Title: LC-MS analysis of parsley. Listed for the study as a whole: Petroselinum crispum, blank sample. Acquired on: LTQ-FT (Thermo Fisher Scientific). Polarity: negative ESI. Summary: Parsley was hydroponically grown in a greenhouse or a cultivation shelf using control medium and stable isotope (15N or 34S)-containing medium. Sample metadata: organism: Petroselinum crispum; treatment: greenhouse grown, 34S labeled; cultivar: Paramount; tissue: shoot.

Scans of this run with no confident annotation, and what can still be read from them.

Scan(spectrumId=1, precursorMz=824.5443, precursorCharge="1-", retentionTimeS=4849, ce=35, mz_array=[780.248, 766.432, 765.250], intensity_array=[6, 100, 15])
Best ion formula, uncertain: C45H79NO10P-. Some main peaks are unassigned, so the spectrum may be mixed.

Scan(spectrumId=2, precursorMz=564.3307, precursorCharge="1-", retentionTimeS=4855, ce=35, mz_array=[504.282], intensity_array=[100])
Best ion formula, uncertain: C27H51NO9P-. A better scan would help confirm this.

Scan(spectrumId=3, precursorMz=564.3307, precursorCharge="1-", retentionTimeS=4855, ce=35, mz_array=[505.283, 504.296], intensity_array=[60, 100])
Best ion formula, uncertain: C27H51NO9P-. A better scan would help confirm this. Some main peaks are unassigned, so the spectrum may be mixed.

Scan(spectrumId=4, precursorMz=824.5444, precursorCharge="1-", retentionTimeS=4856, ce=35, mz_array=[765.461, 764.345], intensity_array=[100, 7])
Best ion formula, uncertain: C45H79NO10P-.

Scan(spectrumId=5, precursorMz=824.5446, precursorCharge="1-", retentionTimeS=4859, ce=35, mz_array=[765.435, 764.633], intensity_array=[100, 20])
Best ion formula, uncertain: C45H79NO10P-. Some main peaks are unassigned, so the spectrum may be mixed.

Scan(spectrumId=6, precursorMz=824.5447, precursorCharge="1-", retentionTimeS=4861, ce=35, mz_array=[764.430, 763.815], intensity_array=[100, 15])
Best ion formula, uncertain: C45H79NO10P-. Some main peaks are unassigned, so the spectrum may be mixed.

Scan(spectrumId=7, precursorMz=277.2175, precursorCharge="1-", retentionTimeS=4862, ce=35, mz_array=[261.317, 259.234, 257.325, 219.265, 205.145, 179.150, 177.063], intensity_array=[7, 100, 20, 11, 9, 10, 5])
Best ion formula, uncertain: C18H29O2-. A better scan would help confirm this. Some main peaks are unassigned, so the spectrum may be mixed.

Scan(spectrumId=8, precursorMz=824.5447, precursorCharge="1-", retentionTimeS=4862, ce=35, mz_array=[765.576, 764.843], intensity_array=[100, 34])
Best ion formula, uncertain: C45H79NO10P-.

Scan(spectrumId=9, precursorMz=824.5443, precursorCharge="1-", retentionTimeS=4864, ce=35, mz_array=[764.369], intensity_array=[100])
Best ion formula, uncertain: C45H79NO10P-. Some main peaks are unassigned, so the spectrum may be mixed.

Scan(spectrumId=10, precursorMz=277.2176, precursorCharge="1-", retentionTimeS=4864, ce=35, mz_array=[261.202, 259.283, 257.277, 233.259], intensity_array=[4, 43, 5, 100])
Best ion formula, uncertain: C18H29O2-. A better scan would help confirm this. Some main peaks are unassigned, so the spectrum may be mixed.

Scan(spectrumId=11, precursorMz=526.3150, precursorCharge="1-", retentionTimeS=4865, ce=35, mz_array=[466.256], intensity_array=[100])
Best ion formula, uncertain: C24H49NO9P-.
Annotated peaks: m/z 466.256 C21H41NO8P- loss of C3H8O

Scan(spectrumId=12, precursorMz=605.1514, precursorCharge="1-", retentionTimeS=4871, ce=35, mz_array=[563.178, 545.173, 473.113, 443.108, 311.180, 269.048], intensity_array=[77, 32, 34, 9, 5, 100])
Best ion formula, uncertain: C28H29O15-. A better scan would help confirm this.

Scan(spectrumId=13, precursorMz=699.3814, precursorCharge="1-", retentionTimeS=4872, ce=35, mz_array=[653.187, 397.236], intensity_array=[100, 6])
Best ion formula, uncertain: C32H59O16-. This ion alone may not settle the call. Some main peaks are unassigned, so the spectrum may be mixed.

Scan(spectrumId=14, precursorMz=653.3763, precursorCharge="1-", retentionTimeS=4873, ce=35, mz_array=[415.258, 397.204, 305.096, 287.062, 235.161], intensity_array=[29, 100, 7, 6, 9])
Best ion formula, uncertain: C31H57O14-. A better scan would help confirm this. Some main peaks are unassigned, so the spectrum may be mixed.

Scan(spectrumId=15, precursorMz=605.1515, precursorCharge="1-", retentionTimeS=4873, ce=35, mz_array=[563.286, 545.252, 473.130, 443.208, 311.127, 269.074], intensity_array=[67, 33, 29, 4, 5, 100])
Best ion formula, uncertain: C28H29O15-. A better scan would help confirm this. Some main peaks are unassigned, so the spectrum may be mixed.

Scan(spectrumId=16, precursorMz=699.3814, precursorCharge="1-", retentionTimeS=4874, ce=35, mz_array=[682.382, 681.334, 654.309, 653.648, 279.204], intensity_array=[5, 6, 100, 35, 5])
Best ion formula, uncertain: C32H59O16-. This ion alone may not settle the call.

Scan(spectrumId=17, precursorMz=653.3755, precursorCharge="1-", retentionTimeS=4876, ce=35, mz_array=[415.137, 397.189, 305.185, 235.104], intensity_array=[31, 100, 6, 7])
Best ion formula, uncertain: C31H57O14-. A better scan would help confirm this.

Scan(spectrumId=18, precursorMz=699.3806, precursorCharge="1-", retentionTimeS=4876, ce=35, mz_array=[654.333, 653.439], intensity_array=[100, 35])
Best ion formula, uncertain: C32H59O16-. This ion alone may not settle the call. Some main peaks are unassigned, so the spectrum may be mixed.

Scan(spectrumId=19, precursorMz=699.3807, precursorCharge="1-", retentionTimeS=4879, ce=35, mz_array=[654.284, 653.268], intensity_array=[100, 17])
Best ion formula, uncertain: C32H59O16-. This ion alone may not settle the call. Some main peaks are unassigned, so the spectrum may be mixed.
